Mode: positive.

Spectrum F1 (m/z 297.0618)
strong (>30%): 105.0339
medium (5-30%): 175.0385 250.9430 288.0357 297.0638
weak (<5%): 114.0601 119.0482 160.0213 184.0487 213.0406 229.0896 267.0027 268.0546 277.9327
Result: Tentative composition C13H13O8+. A better scan would help confirm this. tR 72 s.
Fragment ions: 213.0406: C9H9O6+ (C4H4O2 lost); 175.0385: C10H7O3+; 105.0339: C7H5O+

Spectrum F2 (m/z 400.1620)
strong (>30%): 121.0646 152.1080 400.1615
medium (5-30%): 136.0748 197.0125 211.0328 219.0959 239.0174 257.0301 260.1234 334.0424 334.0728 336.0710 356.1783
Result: C18H26NO9+; most likely C18H25NO9 as [M+H]+. No structure assigned. Likely class: Organooxygen compounds. A better scan would help confirm this. tR 73 s.
Fragment ions: 400.1615: C18H26NO9+ precursor; 257.0301: C10H9O8+; 239.0174: C10H7O7+; 152.1080: C9H14NO+; 136.0748: C8H10NO+; 121.0646: C8H9O+
Candidates for C18H25NO9 [M+H]+, with the chance of each: CNCCc1ccc(OC2OC(COC(=O)CC(=O)O)C(O)C(O)C2O)cc1 (in silico) (0.20); none of these (0.80)

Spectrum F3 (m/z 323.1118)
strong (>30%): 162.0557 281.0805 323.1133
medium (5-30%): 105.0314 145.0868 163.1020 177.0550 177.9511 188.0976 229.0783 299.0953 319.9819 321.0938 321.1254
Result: Losses from the precursor: C6H10O4 to 177.0550. tR 74 s.

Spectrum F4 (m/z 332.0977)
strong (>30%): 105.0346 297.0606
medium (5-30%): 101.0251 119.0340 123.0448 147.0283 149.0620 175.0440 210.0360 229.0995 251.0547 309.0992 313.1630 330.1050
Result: C13H18NO9+; most likely C13H14O9 as [M+NH4]+. No structure assigned. A better scan would help confirm this. tR 74 s.
Fragment ions: 297.0606: C13H13O8+ (H2O + NH3 lost); 251.0547: C12H11O6+ (CH7NO3 lost); 147.0283: C5H7O5+; 123.0448: C7H7O2+; 119.0340: C4H7O4+; 105.0346: C7H5O+
Candidates for C13H14O9 [M+NH4]+, with the chance of each: 2-benzoyloxy-3,4,5-trihydroxyhexanedioic acid, O=C(OC(C(=O)O)C(O)C(O)C(O)C(=O)O)c1ccccc1 (0.45); O=C(OC(C(O)C(=O)O)C(O)C(O)C(=O)O)c1ccccc1 (in silico) (0.04); none of these (0.51)

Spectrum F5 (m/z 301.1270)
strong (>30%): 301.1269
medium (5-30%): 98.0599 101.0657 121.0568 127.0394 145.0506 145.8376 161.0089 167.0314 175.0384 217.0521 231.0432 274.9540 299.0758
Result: Tentative composition C14H21O7+. A better scan would help confirm this. tR 75 s.

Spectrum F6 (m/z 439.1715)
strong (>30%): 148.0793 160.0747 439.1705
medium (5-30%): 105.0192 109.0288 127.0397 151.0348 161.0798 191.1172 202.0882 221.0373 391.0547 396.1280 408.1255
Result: C20H27N2O9+; most likely C20H26N2O9 as [M+H]+. No structure assigned. A better scan would help confirm this. tR 78 s.
Fragment ions: 439.1705: C20H27N2O9+ precursor; 408.1255: C19H22NO9+ (CH5N lost); 396.1280: C18H22NO9+ (C2H5N lost); 191.1172: C11H15N2O+; 160.0747: C10H10NO+; 151.0348: C3H7N2O5+; 127.0397: C6H7O3+; 109.0288: C6H5O2+; 105.0192: C3H5O4+
Candidates for C20H26N2O9 [M+H]+, with the chance of each: CNCCc1c[nH]c2ccc(OC3OC(COC(=O)CC(=O)O)C(O)C(O)C3O)cc12 (in silico) (0.16); none of these (0.84)

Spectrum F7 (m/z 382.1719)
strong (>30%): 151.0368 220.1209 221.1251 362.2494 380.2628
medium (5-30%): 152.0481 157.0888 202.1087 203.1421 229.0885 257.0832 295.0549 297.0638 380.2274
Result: Composition C15H28NO10+; not identified further. A better scan would help confirm this. tR 79 s.

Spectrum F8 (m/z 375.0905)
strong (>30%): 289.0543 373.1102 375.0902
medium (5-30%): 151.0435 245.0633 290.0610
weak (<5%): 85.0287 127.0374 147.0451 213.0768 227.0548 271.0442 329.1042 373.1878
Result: C13H20NaO11+; most likely C13H20O11 as [M+Na]+. No structure assigned. tR 80 s.
Fragment ions: 375.0902: C13H20NaO11+ precursor; 227.0548: C10H11O6+; 213.0768: C10H13O5+; 147.0451: C9H7O2+; 85.0287: C4H5O2+
Candidates for C13H20O11 [M+Na]+, with the chance of each: CC(C)(OC1OC(COC(=O)CC(=O)O)C(O)C(O)C1O)C(=O)O (in silico) (0.15); none of these (0.85)

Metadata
Species: Citrus sinensis
Instrument: maXis 4G
Preparation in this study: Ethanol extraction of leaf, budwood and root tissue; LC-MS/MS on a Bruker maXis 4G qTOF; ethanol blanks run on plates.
Run details: disease rating: 1.5; genotype: rootstock Swingle; setting: orchard grove; material: Leaf; strain: Hamlin scion; extract: ethanol; health: Survivor
Title: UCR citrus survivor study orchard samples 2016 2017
